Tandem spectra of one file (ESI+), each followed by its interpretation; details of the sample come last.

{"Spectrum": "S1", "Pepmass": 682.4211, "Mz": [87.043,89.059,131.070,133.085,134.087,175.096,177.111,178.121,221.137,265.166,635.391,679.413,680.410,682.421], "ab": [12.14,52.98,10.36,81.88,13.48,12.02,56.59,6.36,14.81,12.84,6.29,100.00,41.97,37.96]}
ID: C29H64NO16+; most likely C29H60O16 as [M+NH4]+. No structure assigned. Likely class: Organooxygen compounds. It comes off at 185 s.
Peaks:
87.043 C4H7O2+
89.059 C4H9O2+
131.070 C6H11O3+
133.085 C6H13O3+
175.096 C8H15O4+
177.111 C8H17O4+
178.121 C11H16NO+
221.137 C10H21O5+
265.166 C15H23NO3+•
682.421 C29H64NO16+ precursor

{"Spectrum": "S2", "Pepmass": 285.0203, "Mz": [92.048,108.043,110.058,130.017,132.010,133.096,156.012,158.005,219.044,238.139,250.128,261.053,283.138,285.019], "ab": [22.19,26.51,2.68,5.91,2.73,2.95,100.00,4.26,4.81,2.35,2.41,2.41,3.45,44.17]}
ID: Likely Sulfachloropyridazine, Nc1ccc(S(=O)(=O)Nc2ccc(Cl)nn2)cc1 (C10H9ClN4O2S, [M+H]+). Likely class: Benzene and substituted derivatives. It comes off at 166 s.
Peaks:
108.043 C6H6NO+
156.012 C6H6NO2S+
285.019 C10H10ClN4O2S+ precursor
Candidates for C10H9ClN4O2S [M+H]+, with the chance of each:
Sulfachloropyridazine, Nc1ccc(S(=O)(=O)Nc2ccc(Cl)nn2)cc1 88%
Sulfaclozine, Nc1ccc(S(=O)(=O)Nc2cncc(Cl)n2)cc1 4%
none of these 8%

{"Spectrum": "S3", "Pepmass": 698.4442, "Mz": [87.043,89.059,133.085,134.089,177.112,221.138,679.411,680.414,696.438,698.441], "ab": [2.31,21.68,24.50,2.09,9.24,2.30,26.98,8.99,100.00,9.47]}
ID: [M+NH4]+ of C30H62O16; best candidate, uncertain: HO-PEG15-OH, OCCOCCOCCOCCOCCOCCOCCOCCOCCOCCOCCOCCOCCOCCOCCO. The selected precursor is its M+2 isotope peak. It comes off at 186 s.

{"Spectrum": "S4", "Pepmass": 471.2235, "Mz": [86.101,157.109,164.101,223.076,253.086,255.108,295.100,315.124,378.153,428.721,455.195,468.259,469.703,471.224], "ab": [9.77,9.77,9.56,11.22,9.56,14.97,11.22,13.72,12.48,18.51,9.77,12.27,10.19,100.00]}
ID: Best ion formula, uncertain: C24H31N4O6+. A better scan would help confirm this. It comes off at 185 s.

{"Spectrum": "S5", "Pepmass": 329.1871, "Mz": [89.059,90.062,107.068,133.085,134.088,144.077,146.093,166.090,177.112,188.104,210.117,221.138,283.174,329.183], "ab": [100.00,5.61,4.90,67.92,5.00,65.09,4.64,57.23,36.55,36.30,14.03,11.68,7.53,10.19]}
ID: Best ion formula, uncertain: C19H25N2O3+. A better scan would help confirm this. It comes off at 182 s.

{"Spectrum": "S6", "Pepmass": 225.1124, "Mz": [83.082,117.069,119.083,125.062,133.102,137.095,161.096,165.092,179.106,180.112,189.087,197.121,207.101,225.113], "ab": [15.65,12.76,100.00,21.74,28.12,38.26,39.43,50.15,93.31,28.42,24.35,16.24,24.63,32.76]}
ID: The ion is C12H17O4+. A better scan would help confirm this. It comes off at 162 s.

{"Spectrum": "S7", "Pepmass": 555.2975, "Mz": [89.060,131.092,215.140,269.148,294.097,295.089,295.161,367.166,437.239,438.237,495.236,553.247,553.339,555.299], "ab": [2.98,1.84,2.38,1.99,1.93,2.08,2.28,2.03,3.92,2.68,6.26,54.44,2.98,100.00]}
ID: Best ion formula, uncertain: C23H48NaO13+. Another ion of the same compound would help confirm this. It comes off at 173 s.

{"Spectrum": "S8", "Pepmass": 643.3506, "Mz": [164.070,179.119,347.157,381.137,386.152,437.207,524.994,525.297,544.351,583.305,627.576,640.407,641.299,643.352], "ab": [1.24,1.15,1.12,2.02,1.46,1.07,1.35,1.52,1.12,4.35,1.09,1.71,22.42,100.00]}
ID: Best ion formula, uncertain: C27H56NaO15+. Another ion of the same compound would help confirm this. It comes off at 182 s.

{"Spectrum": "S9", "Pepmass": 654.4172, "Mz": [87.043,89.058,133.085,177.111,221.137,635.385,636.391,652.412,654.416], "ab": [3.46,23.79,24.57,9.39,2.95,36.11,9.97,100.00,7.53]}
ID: Likely HO-PEG14-OH, OCCOCCOCCOCCOCCOCCOCCOCCOCCOCCOCCOCCOCCOCCO (C28H58O15, [M+NH4]+). The selected precursor is its M+2 isotope peak. It comes off at 184 s.

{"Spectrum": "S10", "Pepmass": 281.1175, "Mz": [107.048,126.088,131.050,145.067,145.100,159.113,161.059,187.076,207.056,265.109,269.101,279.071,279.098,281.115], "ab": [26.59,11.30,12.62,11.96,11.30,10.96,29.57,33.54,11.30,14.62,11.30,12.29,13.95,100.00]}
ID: Best ion formula, uncertain: C18H17O3+. It comes off at 189 s.

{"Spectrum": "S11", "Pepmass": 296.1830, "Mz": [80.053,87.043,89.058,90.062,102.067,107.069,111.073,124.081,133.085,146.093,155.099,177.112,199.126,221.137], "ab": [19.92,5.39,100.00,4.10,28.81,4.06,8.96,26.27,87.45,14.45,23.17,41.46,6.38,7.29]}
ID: Small ions: 133.085 C6H13O3+, 87.043 C4H7O2+. Often a marker: 133.085 (polyethylene glycol unit); isomers are possible. No formula scored well. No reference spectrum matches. It comes off at 178 s.

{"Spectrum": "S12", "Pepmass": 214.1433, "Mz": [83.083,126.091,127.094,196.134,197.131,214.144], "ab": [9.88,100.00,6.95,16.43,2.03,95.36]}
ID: C11H20NO3+; most likely C11H19NO3 as [M+H]+. No structure assigned. A better scan would help confirm this. It comes off at 166 s.
Peaks:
126.091 C7H12NO+
214.144 C11H20NO3+ precursor

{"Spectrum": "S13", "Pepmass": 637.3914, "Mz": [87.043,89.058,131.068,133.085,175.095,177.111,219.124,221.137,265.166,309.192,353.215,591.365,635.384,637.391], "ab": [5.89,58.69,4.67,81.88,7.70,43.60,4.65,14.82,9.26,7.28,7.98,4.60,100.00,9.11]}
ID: Best ion formula, uncertain: C33H58NaO10+. This spectrum alone may not be enough to confirm it. It comes off at 184 s.
Peaks:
87.043 C4H7O2+
89.058 C4H9O2+
133.085 C6H13O3+
175.095 C8H15O4+
177.111 C8H17O4+
221.137 C10H21O5+
353.215 C16H33O8+

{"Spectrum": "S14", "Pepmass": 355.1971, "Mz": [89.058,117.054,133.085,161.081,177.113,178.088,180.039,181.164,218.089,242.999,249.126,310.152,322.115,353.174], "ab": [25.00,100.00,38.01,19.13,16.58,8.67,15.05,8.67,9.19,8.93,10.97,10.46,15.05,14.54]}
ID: Best ion formula, uncertain: C15H31O9+. A better scan would help confirm this. It comes off at 161 s.
Peaks:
117.054 C5H9O3+
133.085 C6H13O3+
161.081 C7H13O4+
Candidates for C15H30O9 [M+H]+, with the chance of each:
O=C(O)CCOCCOCCOCCOCCOCCOCCO 32%
COC(=O)COCCOCCOCCOCCOCCOCCO 6%
none of these 62%

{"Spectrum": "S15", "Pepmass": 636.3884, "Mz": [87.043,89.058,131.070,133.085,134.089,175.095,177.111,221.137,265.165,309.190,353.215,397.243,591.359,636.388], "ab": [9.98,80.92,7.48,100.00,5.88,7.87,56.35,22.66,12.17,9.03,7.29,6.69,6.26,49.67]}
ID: Small ions: 133.085 C6H13O3+, 131.070 C6H11O3+. Often a marker: 133.085 (polyethylene glycol unit); isomers are possible. No formula scored well. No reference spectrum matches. It comes off at 183 s.

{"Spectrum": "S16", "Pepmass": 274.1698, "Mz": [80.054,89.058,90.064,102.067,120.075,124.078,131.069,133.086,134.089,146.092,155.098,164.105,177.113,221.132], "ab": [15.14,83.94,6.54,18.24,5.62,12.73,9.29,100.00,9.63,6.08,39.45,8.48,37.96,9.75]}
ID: No formula scored well. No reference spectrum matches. It comes off at 174 s.

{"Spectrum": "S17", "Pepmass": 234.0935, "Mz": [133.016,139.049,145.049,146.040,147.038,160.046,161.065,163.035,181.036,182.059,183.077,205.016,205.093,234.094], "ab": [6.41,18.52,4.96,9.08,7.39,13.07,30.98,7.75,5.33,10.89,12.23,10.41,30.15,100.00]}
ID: Small ions: 139.049 C6H7N2O2+. No formula scored well. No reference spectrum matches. It comes off at 159 s.

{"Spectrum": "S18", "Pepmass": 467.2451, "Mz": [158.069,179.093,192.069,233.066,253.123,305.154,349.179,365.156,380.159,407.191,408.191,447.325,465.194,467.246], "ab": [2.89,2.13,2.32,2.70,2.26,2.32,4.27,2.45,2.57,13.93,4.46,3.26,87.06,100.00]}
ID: Best ion formula, uncertain: C19H40NaO11+. Another ion of the same compound would help confirm this. It comes off at 161 s.

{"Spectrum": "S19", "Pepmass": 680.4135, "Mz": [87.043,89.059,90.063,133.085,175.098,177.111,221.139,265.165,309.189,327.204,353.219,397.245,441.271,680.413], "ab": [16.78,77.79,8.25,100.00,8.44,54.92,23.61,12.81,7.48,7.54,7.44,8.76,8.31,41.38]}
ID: [M+H]+ of C30H62O16; best candidate, uncertain: HO-PEG15-OH, OCCOCCOCCOCCOCCOCCOCCOCCOCCOCCOCCOCCOCCOCCOCCO. The selected precursor is its M+1 isotope peak. It comes off at 188 s.

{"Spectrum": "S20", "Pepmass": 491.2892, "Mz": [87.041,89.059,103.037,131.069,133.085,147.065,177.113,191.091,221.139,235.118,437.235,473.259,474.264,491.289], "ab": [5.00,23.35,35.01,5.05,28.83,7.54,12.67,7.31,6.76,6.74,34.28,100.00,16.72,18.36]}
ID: Small ions: 147.065 C6H11O4+, 131.069 C6H11O3+, 89.059 C4H9O2+. Often a marker: 89.059 (polyethylene glycol unit); isomers are possible. No formula scored well. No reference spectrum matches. It comes off at 166 s.

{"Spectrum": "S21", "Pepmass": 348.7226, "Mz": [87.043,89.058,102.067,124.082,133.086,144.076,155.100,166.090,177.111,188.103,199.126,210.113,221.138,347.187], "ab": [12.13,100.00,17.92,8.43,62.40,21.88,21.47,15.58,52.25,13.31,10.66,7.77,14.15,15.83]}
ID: Small ions: 144.076 C5H10N3O2+, 133.086 C6H13O3+. Often a marker: 133.086 (polyethylene glycol unit); isomers are possible. No formula scored well. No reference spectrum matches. It comes off at 188 s.

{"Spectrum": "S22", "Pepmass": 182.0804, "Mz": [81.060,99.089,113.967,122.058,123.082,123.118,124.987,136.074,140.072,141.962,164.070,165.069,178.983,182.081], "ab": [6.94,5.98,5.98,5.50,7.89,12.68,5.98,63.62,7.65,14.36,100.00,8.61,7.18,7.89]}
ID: C9H12NO3+; most likely C9H11NO3 as [M+H]+. No structure assigned. A better scan would help confirm this. It comes off at 181 s.
Peaks:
136.074 C8H10NO+
164.070 C9H10NO2+
182.081 C9H12NO3+ precursor

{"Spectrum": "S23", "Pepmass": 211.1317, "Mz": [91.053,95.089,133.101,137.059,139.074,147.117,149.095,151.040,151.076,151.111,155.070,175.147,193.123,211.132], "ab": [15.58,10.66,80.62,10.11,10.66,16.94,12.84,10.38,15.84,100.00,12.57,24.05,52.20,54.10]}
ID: [M+H]+ of C12H18O3; best candidate, uncertain: Jasmonic acid, CCC=CCC1C(=O)CCC1CC(=O)O. A better scan would help confirm this. It comes off at 162 s.
Peaks:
91.053 C7H7+
133.101 C10H13+
137.059 C8H9O2+
139.074 C8H11O2+
147.117 C11H15+
149.095 C10H13O+
151.076 C9H11O2+
151.111 C10H15O+
155.070 C8H11O3+
211.132 C12H19O3+ precursor
Candidates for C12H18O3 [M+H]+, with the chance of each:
Jasmonic acid, CCC=CCC1C(=O)CCC1CC(=O)O 61%
none of these 39%

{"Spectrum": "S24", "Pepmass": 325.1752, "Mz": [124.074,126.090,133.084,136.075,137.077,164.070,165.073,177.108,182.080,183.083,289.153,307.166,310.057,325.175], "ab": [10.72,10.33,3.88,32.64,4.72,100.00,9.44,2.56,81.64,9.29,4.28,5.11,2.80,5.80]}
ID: The ion is C16H25N2O5+. A better scan would help confirm this. It comes off at 167 s.
Peaks:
124.074 C7H10NO+
126.090 C7H12NO+
136.075 C8H10NO+
164.070 C9H10NO2+
182.080 C9H12NO3+
289.153 C16H21N2O3+
325.175 C16H25N2O5+ precursor

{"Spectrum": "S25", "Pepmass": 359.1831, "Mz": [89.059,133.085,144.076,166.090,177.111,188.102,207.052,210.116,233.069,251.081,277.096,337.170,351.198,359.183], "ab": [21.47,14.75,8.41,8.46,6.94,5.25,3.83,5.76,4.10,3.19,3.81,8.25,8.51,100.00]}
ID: Small ions: 144.076 C5H10N3O2+, 133.085 C6H13O3+. Often a marker: 133.085 (polyethylene glycol unit); isomers are possible. No formula scored well. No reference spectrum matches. It comes off at 187 s.

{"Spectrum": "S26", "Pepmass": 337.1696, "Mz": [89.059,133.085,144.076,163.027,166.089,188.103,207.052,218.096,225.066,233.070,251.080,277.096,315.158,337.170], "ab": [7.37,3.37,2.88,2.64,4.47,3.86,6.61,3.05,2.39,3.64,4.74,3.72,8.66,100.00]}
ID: Small ions: 144.076 C5H10N3O2+, 89.059 C4H9O2+. Often a marker: 89.059 (polyethylene glycol unit); isomers are possible. No formula scored well. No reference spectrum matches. It comes off at 183 s.

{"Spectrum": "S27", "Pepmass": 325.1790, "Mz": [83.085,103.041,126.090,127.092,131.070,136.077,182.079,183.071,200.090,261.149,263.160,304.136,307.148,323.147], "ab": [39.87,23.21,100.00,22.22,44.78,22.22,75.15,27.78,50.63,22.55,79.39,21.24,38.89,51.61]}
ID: Small ions: 131.070 C6H11O3+, 83.085 C6H11+. No formula scored well. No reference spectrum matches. It comes off at 173 s.

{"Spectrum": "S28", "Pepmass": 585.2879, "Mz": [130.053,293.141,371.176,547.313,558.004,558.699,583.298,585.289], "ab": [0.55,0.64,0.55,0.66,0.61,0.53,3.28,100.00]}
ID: Best ion formula, uncertain: C24H50KO13+. A better scan would help confirm this. It comes off at 173 s.

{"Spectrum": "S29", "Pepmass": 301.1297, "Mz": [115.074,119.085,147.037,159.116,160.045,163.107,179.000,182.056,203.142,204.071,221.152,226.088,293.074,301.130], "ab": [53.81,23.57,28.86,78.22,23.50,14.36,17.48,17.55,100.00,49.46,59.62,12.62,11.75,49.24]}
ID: Small ions: 163.107 C6H15N2O3+, 159.116 C12H15+, 119.085 C9H11+. No formula scored well. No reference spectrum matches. It comes off at 174 s.

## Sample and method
Organism: Homo sapiens
Mass spectrometer: maXis
Study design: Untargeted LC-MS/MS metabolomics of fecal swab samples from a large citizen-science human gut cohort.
Clinical group: unhealthy (not otherwise specified)
Material: feces
Extract: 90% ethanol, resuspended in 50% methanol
Title: AmericanGut3K dataset
Repository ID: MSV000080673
